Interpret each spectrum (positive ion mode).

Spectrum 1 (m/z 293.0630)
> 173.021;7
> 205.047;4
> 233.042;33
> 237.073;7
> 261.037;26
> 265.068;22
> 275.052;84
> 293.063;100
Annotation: Ion C12H14NaO7+, likely [M+Na]+ of C12H14O7; structure open. (p = 0.87). RT = 3.1 min

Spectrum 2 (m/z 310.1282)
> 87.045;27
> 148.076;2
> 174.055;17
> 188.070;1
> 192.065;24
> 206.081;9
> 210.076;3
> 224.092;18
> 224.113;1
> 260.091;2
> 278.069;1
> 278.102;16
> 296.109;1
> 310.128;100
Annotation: Fragment formulas: 224.092 C11H14NO4+, 192.065 C10H10NO3+, 174.055 C10H8NO2+, 87.045 C4H7O2+. Ion C15H20NO6+, likely [M+H]+ of C15H19NO6; structure open. (p = 0.72). RT = 3.1 min

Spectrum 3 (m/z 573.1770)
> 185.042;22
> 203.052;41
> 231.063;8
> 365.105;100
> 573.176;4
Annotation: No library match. Tentative formulas, best first: C23H34NaO15+ (100% of fragment height). RT = 3.1 min

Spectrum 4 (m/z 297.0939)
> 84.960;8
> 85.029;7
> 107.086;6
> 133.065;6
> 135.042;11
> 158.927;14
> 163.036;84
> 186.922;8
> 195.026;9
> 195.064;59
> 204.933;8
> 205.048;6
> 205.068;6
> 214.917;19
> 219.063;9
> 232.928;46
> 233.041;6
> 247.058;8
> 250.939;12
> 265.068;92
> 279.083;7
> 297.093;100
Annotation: Fragments: 195.064 C8H12NaO4+, 163.036 C7H8NaO3+. Ion C12H18NaO7+, likely [M+Na]+ of C12H18O7; structure open. RT = 3.2 min

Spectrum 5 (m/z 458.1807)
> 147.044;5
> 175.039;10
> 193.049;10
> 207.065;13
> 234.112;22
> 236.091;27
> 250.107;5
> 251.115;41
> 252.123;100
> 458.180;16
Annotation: Ion formula probably C24H28NO8+. This scan alone may not settle the call. (p = 0.79). RT = 3.3 min

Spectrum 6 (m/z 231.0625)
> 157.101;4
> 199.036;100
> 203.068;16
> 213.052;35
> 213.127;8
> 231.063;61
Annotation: Fragments: 213.052 C11H10NaO3+, 199.036 C10H8NaO3+. Ion formula probably C11H12NaO4+. (p = 0.67). RT = 3.3 min

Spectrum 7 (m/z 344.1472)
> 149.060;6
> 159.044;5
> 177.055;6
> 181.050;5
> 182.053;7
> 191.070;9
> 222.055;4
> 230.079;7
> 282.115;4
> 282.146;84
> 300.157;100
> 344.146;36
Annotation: Assigned ions: 300.157 C16H23NNaO3+, 282.146 C16H21NNaO2+, 230.079 C11H13NNaO3+, 191.070 C11H11O3+. Ion C17H23NNaO5+, likely [M+Na]+ of C17H23NO5; structure open. (p = 0.76). RT = 3.3 min

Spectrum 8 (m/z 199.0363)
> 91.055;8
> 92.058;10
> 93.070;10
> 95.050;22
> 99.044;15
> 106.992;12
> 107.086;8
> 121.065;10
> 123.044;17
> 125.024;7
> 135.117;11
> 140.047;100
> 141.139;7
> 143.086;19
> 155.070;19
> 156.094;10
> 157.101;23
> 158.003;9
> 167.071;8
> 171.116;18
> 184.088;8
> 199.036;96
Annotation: Ion formula C10H8NaO3+; adduct and structure open. Another ion of the same compound would help confirm this. RT = 3.3 min

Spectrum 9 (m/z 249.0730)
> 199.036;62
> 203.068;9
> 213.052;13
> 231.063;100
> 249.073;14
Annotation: Tentatively Genipin, COC(=O)C1=COC(O)C2C(CO)=CCC12 (C11H14O5, [M+Na]+). Likely class: Prenol lipids. (p = 0.58). RT = 3.4 min.
Candidates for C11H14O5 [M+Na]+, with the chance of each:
Genipin, COC(=O)C1=COC(O)C2C(CO)=CCC12, p=0.58
COC(=O)C1=C2CCC(C)=C2C(O)OC1O, p=0.07
not listed, p=0.35

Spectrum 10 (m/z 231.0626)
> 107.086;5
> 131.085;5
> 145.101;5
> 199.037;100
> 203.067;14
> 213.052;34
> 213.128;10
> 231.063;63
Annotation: Ion formula probably C11H12NaO4+. (p = 0.67). RT = 3.4 min

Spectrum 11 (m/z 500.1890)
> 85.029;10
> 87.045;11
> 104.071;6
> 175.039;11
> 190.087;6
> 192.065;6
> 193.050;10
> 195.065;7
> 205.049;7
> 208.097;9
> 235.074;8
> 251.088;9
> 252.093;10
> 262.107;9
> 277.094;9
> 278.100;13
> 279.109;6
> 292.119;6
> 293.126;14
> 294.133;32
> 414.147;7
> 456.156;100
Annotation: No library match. Formula: undetermined. Fragments with one fitting formula: 104.071 C4H10NO2+, 87.045 C4H7O2+, 85.029 C4H5O2+. RT = 3.4 min

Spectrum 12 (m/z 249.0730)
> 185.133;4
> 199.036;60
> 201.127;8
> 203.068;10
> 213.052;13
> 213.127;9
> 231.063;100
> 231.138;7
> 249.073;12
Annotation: Tentatively Genipin, COC(=O)C1=COC(O)C2C(CO)=CCC12 (C11H14O5, [M+Na]+). Likely class: Prenol lipids. (p = 0.58). RT = 3.5 min.
Candidates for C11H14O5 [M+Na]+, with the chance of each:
Genipin, COC(=O)C1=COC(O)C2C(CO)=CCC12, p=0.58
COC(=O)C1=C2CCC(C)=C2C(O)OC1O, p=0.07
not listed, p=0.35

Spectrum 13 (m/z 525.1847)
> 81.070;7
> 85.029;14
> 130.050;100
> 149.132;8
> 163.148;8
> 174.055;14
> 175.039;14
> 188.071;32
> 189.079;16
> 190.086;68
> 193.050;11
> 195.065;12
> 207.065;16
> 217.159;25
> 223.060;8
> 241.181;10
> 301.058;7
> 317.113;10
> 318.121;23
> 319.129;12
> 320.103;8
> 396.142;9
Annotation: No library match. Formula: undetermined. Fragments with one fitting formula: 163.148 C12H19+, 130.050 C5H8NO3+, 85.029 C4H5O2+, 81.070 C6H9+. RT = 3.5 min

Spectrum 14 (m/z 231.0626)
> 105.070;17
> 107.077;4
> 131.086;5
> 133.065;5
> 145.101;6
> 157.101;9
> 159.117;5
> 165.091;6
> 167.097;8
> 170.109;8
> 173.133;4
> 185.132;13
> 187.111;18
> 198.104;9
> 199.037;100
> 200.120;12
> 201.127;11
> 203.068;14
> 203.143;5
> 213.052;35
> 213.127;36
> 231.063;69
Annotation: Ion C11H12NaO4+, likely [M+Na]+ of C11H12O4; structure open. (p = 0.82). RT = 3.5 min

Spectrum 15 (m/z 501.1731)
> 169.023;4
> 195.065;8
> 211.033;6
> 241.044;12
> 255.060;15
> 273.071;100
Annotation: Ion formula probably C24H30NaO10+. Another ion of the same compound would help confirm this. (p = 0.76). RT = 3.5 min

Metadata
Sample origin: Stachytarpheta cayennensis
Instrument: Q Exactive
Method: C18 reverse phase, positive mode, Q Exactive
Material: plant
Latitude and longitude as deposited: 21.63 N, 158.04 W
Extract: methanol-water (4:1)
Title: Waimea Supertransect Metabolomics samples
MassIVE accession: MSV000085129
